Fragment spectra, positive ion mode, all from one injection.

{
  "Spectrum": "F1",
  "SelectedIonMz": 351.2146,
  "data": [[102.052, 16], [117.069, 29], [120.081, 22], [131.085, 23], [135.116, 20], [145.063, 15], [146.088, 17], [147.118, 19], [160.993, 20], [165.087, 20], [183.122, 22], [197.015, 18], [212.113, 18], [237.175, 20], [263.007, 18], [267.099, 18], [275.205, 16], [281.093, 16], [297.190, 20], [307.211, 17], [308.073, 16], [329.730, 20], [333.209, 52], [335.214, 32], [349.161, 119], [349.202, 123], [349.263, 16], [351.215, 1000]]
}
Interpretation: By mass alone: 135.116 C10H15+, 131.085 C10H11+, 120.081 C8H10N+. No confident formula. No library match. It comes off at 197 s.

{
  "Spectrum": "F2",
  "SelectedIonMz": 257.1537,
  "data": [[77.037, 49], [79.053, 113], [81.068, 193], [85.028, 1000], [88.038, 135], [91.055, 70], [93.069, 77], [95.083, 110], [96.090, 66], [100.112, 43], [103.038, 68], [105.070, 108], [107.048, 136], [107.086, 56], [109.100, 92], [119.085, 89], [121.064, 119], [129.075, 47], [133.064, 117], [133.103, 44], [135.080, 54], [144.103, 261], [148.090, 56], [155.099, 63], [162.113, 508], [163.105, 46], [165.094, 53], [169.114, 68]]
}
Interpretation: Tentative composition C17H21O2+. This scan alone may not settle the call. It comes off at 198 s.

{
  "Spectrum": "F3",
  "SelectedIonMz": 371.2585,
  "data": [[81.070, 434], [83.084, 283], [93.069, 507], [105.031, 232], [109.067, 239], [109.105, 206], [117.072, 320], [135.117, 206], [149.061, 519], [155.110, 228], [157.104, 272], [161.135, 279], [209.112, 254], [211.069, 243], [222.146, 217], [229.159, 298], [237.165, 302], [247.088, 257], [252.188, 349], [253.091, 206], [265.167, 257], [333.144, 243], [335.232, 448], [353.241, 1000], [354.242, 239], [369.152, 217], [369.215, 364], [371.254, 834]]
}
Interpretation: By mass alone: 135.117 C10H15+, 81.070 C6H9+. No confident formula. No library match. It comes off at 198 s.

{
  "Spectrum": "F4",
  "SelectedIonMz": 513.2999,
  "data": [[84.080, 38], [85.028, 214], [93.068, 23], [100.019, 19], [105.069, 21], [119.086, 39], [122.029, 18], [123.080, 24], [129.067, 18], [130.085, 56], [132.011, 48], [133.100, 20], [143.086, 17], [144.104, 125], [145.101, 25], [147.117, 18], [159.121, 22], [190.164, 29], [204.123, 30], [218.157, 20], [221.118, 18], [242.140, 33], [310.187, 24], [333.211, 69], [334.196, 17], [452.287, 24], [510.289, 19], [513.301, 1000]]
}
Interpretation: By mass alone: 147.117 C11H15+, 145.101 C11H13+, 143.086 C11H11+, 133.100 C10H13+, 123.080 C8H11O+, 119.086 C9H11+, 105.069 C8H9+. No confident formula. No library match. It comes off at 199 s.

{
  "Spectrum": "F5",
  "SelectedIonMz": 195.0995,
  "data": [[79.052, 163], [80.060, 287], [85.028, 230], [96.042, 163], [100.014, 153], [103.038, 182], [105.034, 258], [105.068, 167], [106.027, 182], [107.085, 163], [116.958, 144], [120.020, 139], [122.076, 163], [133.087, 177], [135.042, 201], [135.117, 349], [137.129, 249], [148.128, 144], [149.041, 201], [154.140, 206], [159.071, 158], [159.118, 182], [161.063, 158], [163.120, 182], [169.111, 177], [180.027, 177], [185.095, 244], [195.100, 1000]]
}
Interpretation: Tentative composition C9H16NaO3+. This scan alone may not settle the call. It comes off at 199 s.

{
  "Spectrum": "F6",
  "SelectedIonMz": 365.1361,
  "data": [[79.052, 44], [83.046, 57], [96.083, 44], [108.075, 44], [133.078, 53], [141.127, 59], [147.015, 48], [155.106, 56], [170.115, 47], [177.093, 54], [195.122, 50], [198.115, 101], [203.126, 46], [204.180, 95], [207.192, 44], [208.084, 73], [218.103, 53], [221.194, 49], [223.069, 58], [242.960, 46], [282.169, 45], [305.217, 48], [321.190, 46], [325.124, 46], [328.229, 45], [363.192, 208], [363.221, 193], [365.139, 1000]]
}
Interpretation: No confident formula. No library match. It comes off at 200 s.

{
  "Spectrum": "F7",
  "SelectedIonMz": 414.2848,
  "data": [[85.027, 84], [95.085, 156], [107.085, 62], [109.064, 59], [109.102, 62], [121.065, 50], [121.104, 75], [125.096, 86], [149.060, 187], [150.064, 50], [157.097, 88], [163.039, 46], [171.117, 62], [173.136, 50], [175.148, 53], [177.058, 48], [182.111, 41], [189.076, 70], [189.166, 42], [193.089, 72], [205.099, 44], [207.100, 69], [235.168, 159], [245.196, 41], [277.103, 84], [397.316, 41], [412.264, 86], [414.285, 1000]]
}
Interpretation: Tentative composition C22H40NO6+. This scan alone may not settle the call. It comes off at 201 s.

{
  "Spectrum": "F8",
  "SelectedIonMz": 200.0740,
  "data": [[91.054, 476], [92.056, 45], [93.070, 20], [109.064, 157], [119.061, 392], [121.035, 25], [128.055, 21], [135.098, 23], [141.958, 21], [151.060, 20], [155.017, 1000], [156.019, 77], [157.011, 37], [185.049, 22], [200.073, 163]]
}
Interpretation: Composition C9H14NO2S+; not identified further. Likely class: Benzene and substituted derivatives. This scan alone may not settle the call. Confidence 0.98. It comes off at 203 s.
Assigned peaks: 91.054 = C7H7+ (loss of C2H7NO2S) | 109.064 = C7H9O+ (loss of C2H5NOS) | 155.017 = C7H7O2S+ (loss of C2H7N) | 200.073 = C9H14NO2S+ precursor

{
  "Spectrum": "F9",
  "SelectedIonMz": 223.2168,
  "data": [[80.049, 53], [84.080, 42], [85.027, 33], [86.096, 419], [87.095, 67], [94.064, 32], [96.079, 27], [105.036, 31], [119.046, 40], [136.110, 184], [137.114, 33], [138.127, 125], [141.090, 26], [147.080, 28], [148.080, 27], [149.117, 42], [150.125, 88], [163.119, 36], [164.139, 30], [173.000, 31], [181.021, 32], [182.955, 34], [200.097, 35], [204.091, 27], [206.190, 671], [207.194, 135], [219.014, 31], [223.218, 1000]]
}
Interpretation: C14H27N2+; most likely C14H26N2 as [M+H]+. No structure assigned. This scan alone may not settle the call. Confidence 0.71. It comes off at 204 s.
Assigned peaks: 80.049 = C5H6N+ (loss of C9H21N) | 84.080 = C5H10N+ (loss of C9H17N) | 86.096 = C5H12N+ (loss of C9H15N) | 94.064 = C6H8N+ (loss of C8H19N) | 138.127 = C9H16N+ (loss of C5H11N) | 206.190 = C14H24N+ (loss of NH3) | 223.218 = C14H27N2+ precursor

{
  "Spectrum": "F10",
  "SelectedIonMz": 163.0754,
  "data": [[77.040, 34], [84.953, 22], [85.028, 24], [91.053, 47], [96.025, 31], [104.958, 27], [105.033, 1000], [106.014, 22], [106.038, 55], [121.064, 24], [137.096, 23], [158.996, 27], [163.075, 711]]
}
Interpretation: Composition C10H11O2+; not identified further. This scan alone may not settle the call. Confidence 0.98. It comes off at 206 s.
Candidates for C10H10O2 [M+H]+, with the chance of each: Allyl benzoate, C=CCOC(=O)c1ccccc1 (0.26) | Benzoylacetone, CC(=O)CC(=O)c1ccccc1 (0.04) | none of these (0.70)
Assigned peaks: 105.033 = C7H5O+ (loss of C3H6O) | 163.075 = C10H11O2+ precursor

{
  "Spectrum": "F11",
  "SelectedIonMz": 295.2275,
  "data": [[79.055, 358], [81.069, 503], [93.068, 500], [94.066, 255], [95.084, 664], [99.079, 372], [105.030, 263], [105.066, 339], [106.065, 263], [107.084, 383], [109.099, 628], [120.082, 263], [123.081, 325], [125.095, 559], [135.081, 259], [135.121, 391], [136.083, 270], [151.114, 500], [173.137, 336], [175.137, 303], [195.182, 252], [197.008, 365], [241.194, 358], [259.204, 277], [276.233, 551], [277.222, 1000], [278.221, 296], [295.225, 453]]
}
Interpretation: Losses from the precursor: 3 H2O to 241.194. By mass alone: 123.081 C8H11O+, 81.069 C6H9+. No confident formula. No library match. It comes off at 207 s.

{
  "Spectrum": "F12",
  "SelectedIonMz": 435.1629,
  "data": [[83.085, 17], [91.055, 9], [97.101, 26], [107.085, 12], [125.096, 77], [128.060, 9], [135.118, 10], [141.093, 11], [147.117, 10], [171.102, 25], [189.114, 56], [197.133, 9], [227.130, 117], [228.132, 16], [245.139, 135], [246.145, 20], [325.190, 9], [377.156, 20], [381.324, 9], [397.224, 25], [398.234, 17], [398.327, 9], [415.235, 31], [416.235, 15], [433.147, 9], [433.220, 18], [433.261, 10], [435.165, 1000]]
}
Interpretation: By mass alone: 171.102 C9H15O3+, 147.117 C11H15+, 125.096 C8H13O+, 107.085 C8H11+, 97.101 C7H13+, 83.085 C6H11+. No confident formula. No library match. It comes off at 213 s.

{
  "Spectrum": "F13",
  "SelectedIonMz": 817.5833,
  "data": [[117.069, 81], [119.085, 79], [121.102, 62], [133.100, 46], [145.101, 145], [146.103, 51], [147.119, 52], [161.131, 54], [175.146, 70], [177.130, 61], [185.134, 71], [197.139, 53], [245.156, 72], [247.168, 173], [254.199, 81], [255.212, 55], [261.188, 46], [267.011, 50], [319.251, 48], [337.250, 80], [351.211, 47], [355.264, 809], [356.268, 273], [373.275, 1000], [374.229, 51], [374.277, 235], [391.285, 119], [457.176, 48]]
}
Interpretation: Composition C48H81O10+; not identified further. This scan alone may not settle the call. Confidence 0.97. It comes off at 213 s.
Assigned peaks: 117.069 = C9H9+ | 119.085 = C9H11+ | 145.101 = C11H13+ | 161.131 = C12H17+ | 247.168 = C16H23O2+ | 351.211 = C27H27+ | 355.264 = C24H35O2+ | 373.275 = C24H37O3+ | 391.285 = C24H39O4+

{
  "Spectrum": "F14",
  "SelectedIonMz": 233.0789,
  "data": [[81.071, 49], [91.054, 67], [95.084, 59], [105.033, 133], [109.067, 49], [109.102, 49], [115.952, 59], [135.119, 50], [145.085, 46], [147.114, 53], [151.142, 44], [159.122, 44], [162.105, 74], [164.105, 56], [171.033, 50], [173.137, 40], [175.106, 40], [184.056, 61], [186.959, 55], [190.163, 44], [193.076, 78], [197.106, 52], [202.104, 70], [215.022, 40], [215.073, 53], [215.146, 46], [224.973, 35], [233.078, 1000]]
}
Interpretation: Tentative composition C11H14NaO4+. It comes off at 214 s.

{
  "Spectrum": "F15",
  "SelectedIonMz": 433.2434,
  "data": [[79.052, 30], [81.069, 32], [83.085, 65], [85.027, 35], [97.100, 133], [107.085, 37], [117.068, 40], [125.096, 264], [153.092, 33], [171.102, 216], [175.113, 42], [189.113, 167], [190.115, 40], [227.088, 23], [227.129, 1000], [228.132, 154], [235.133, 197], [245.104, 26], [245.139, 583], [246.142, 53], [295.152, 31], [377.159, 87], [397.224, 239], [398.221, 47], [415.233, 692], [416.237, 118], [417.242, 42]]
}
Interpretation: Tentative composition C21H37O9+. This scan alone may not settle the call. It comes off at 214 s.

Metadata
Source: Homo sapiens
Instrument: maXis
This injection: material: stool; recent antibiotic use: <6 months; extract: ethanol extraction; clinical group: rotavirus vaccine non-responder
Dataset: CMI - UVA Fecal Metabolomics 10.11.2018
Tags: CMI, GNPS, Fecal, Metabolomics
